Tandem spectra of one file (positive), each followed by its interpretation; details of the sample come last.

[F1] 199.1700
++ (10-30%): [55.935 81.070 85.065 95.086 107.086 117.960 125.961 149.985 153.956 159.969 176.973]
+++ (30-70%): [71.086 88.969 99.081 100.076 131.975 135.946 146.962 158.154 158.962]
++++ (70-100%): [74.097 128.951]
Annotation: Ion formula C12H23O2+; adduct and structure open. Much of the strong signal is not assigned to this ion. Observed at 271 s.

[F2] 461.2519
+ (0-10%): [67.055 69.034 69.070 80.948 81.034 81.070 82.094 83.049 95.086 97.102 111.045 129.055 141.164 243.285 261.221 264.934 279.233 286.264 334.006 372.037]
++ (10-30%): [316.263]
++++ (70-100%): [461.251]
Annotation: Best ion formula, uncertain: C24H38NaO7+. Another ion of the same compound would help confirm this. Observed at 272 s.
Assigned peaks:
- m/z 67.055 C5H7+
- m/z 69.034 C4H5O+
- m/z 69.070 C5H9+
- m/z 81.034 C5H5O+
- m/z 81.070 C6H9+
- m/z 83.049 C5H7O+
- m/z 95.086 C7H11+
- m/z 97.102 C7H13+
- m/z 111.045 C6H7O2+
- m/z 129.055 C6H9O3+
- m/z 141.164 C10H21+
- m/z 279.233 C18H31O2+
- m/z 461.251 precursor

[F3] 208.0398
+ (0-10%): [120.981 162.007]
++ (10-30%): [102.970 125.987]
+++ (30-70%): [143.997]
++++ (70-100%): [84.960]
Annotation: Likely calcium adduct ion: CaC7H10N3O2+. Observed at 272 s.

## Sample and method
Sample origin: Mus musculus
Instrument: Q Exactive
This injection: material: blood plasma; time: 10 weeks
Data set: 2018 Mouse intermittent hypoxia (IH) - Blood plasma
